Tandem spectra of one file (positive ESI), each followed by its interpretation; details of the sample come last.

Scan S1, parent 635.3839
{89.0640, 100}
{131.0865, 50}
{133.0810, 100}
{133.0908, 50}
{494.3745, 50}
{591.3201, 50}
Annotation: Best ion formula, uncertain: C28H59O15+. Elutes at 2.2 min.

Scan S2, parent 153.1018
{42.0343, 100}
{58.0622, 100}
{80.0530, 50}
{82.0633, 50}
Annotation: Best ion formula, uncertain: C8H13N2O+. Much of the strong signal is not assigned to this ion. The spectrum may be mixed. Elutes at 2.2 min.

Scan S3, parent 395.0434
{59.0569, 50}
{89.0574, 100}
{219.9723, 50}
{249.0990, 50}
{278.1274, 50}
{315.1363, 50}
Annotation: Ion formula C16H17KN2NaO4S+; adduct and structure open. This ion alone may not settle the call. The spectrum may be mixed. Elutes at 2.2 min.

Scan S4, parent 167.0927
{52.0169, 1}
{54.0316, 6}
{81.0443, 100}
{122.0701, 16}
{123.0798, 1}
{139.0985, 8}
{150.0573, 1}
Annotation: Tentatively 4-amino-5-formamidomethyl-2-methylpyrimidine, Cc1ncc(CNC=O)c(N)n1 (C7H10N4O, [M+H]+). Class: Diazines. (p = 0.66). Elutes at 2.1 min.
Candidates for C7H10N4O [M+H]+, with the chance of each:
4-amino-5-formamidomethyl-2-methylpyrimidine, Cc1ncc(CNC=O)c(N)n1 0.66
something else 0.34
Peak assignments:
81.0443 C4H5N2+ (loss of C3H6N2O)
122.0701 C6H8N3+ (loss of CH3NO)
139.0985 C6H11N4+ (loss of CO)

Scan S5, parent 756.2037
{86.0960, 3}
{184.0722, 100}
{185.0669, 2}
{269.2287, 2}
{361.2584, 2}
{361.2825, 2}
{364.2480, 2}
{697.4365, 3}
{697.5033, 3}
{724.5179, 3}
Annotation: Formula candidates: C25H42NO25+ (58% of fragment height). The spectrum may be mixed. Elutes at 2.4 min.

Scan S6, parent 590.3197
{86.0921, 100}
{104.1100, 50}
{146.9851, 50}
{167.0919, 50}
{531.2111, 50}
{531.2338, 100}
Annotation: Ion formula C30H50NNaO7P+; adduct and structure open. This ion alone may not settle the call. Elutes at 2.2 min.

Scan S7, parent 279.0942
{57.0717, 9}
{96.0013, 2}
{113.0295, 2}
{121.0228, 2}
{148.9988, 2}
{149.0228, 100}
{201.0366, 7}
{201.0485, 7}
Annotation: Tentatively 1-(beta-Ribofuranosyl)-1,4-dihydronicotinamide, NC(=O)C1=CN(C2OC(CO)C(O)C2O)C=CC1 (C11H16N2O5, [M+Na]+). This ion alone may not settle the call. (p = 0.53). Elutes at 2.7 min.
Peak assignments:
149.0228 C8H5O3+
201.0485 C5H10N2NaO5+ (loss of C6H6)

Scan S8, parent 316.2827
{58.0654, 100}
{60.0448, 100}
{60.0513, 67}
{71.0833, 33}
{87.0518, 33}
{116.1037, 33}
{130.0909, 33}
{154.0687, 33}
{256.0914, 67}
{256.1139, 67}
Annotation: Best ion formula, uncertain: C18H38NO3+. A better scan would help confirm this. Much of the strong signal is not assigned to this ion. The spectrum may be mixed. Elutes at 2.5 min.

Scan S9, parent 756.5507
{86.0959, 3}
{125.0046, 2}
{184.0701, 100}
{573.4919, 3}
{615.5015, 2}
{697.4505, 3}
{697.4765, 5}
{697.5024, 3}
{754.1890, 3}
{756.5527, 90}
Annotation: Best ion formula, uncertain: C42H79NO8P+. A better scan would help confirm this. Elutes at 2.4 min.

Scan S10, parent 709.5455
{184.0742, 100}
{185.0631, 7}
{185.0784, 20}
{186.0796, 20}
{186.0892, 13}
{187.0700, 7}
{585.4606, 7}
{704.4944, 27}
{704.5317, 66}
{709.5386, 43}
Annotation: A weak lead: PC 29:0, C37H74NO8P, [M+NH4]+. Elutes at 2.5 min.

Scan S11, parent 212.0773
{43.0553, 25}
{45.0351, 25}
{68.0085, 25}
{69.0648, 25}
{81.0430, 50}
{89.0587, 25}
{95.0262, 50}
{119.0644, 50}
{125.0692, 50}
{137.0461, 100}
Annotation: Precursor loses C2H5NO2 to 137.0461. Small ions: 89.0587 C4H9O2+, 45.0351 C2H5O+. Commonly read as 89.0587 (polyethylene glycol unit), though other structures fit. The spectrum may be mixed. Elutes at 2.2 min.

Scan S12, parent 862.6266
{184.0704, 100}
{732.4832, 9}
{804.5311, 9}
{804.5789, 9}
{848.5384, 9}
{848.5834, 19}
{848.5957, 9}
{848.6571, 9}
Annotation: Best ion formula, uncertain: C50H89NO8P+. Elutes at 2.3 min.

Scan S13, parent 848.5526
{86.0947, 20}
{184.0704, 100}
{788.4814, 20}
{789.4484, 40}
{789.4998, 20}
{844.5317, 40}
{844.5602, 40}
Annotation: Best ion formula, uncertain: C46H84KNO8P+. This ion alone may not settle the call. Elutes at 2.4 min.

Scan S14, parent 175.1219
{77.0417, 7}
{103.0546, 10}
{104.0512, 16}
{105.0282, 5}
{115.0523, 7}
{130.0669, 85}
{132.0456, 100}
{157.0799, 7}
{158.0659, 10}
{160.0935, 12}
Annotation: Best ion formula, uncertain: C11H15N2+. Much of the strong signal is not assigned to this ion. The spectrum may be mixed. Elutes at 2.1 min.

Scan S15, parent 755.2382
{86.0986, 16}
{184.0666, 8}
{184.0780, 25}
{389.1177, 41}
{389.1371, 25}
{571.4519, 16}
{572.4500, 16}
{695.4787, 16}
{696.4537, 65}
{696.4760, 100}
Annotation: Best ion formula, uncertain: C34H44N4NaO10S2+. This ion alone may not settle the call. The spectrum may be mixed. Elutes at 2.3 min.

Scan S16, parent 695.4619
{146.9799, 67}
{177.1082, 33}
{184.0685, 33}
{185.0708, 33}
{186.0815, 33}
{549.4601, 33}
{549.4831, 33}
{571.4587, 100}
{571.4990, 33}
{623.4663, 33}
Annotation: Best ion formula, uncertain: C37H69NaO8P+. The call may need more than this one scan. (p = 0.66). Elutes at 2.5 min.
Candidates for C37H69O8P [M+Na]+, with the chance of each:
CCCCCC=CCC=CCCCCCCCC(=O)OC(COC(=O)CCCCCCCCCCCCC)COP(=O)(O)OCC 0.15
CCCCCCC=CCCCCCCCC(=O)OCC(COP(=O)(O)OCC)OC(=O)CCCCCCCC=CCCCCCC 0.04
CCCCCC=CCCCCCCCC(=O)OCC(COP(=O)(O)OCC)OC(=O)CCCCCCCC=CCCCCCCC 0.03
CCCCCC=CCC=CCCCCCCCCCC(=O)OC(COC(=O)CCCCCCCCCCC)COP(=O)(O)OCC 0.03
something else 0.75
Peak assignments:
623.4663 C33H68O8P+ (loss of C4HNa)

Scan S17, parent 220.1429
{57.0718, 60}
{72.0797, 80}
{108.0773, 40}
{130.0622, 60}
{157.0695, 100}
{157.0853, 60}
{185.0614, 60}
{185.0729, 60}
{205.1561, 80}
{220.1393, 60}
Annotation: Small ions: 72.0797 C4H10N+. The spectrum may be mixed. Elutes at 2.0 min.

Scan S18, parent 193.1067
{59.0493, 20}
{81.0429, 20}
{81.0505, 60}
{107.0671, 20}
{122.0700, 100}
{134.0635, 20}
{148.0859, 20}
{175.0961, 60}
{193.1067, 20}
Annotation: Precursor loses H2O to 175.0961, CH3NO to 148.0859. Small ions: 59.0493 C3H7O+. Elutes at 2.5 min.

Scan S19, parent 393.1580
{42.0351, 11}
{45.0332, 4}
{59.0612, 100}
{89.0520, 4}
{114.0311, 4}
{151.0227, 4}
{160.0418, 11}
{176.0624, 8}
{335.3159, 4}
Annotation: Small ions: 59.0612 C2H7N2+, 42.0351 C2H4N+. The spectrum may be mixed. Elutes at 2.6 min.

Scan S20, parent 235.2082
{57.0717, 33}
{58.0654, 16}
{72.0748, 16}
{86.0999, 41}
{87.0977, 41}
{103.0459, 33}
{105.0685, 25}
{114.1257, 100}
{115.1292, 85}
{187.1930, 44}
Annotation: No annotation. The spectrum may be mixed. Elutes at 2.1 min.

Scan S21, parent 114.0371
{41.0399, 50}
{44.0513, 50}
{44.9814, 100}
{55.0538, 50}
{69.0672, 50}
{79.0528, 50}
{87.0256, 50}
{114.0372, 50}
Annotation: Best ion formula, uncertain: C5H8NS+. May be an in-source fragment. Much of the strong signal is not assigned to this ion. Elutes at 2.2 min.

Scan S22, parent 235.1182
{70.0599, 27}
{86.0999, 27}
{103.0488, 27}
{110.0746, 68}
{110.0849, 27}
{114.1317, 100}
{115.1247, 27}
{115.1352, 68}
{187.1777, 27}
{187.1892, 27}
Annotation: Ion formula C11H15N4O2+; adduct and structure open. A better scan would help confirm this. Much of the strong signal is not assigned to this ion. The spectrum may be mixed. Elutes at 2.2 min.

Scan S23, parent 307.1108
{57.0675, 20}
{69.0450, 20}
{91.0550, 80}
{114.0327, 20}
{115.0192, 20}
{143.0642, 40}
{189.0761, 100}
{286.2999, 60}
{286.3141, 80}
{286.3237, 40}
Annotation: Small ions: 91.0550 C7H7+, 69.0450 C3H5N2+. Commonly read as 91.0550 (benzyl or tropylium), though other structures fit. Elutes at 2.2 min.

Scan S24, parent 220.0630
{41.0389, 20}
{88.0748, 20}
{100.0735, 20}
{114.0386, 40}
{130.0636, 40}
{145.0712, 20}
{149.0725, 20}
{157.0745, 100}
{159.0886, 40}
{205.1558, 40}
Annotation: Small ions: 88.0748 C4H10NO+, 41.0389 C3H5+. The spectrum may be mixed. Elutes at 2.7 min.

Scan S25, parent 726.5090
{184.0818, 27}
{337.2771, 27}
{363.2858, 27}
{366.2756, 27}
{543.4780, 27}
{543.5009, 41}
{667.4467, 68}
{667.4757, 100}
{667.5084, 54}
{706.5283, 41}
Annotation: Best ion formula, uncertain: C40H73NO8P+. A better scan would help confirm this. (p = 0.77) The spectrum may be mixed. Elutes at 2.1 min.
Peak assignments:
363.2858 C23H39O3+
543.4780 C36H63O3+
667.4757 C38H68O7P+ (loss of C2H5NO)

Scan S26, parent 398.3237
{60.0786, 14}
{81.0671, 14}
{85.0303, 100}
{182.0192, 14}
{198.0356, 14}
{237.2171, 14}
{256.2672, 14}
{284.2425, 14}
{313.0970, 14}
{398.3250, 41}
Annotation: Best ion formula, uncertain: C23H44NO4+. A better scan would help confirm this. Much of the strong signal is not assigned to this ion. Elutes at 2.0 min.

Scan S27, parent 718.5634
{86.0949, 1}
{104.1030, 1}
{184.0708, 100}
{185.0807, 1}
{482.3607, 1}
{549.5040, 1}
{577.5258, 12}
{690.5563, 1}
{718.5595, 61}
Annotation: Ion formula C40H79NO7P+; adduct and structure open. The selected precursor is its M+2 isotope peak. Elutes at 2.1 min.

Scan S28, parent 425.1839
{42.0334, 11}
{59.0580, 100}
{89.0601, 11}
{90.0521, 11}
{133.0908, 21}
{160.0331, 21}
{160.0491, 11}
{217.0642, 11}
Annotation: Small ions: 89.0601 C4H9O2+, 42.0334 C2H4N+. The spectrum may be mixed. Elutes at 2.1 min.

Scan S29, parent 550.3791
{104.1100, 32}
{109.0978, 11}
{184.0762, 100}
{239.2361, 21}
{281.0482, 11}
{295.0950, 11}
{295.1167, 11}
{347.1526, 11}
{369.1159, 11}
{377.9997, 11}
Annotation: Probably LPC 20:1, C28H56NO7P, as [M+H]+. (p = 0.88) The spectrum may be mixed. Elutes at 2.2 min.
Peak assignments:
184.0762 C12H10NO+
239.2361 C16H31O+

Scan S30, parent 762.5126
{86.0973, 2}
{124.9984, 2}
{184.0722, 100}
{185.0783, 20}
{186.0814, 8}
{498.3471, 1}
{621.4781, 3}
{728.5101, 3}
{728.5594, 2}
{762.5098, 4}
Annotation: Best ion formula, uncertain: C41H74NNaO8P+. Class: Glycerophospholipids. (p = 0.78). Elutes at 2.5 min.

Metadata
Sample origin: Homo sapiens
Acquired on: ABI Sciex 6600 TripleTOF
This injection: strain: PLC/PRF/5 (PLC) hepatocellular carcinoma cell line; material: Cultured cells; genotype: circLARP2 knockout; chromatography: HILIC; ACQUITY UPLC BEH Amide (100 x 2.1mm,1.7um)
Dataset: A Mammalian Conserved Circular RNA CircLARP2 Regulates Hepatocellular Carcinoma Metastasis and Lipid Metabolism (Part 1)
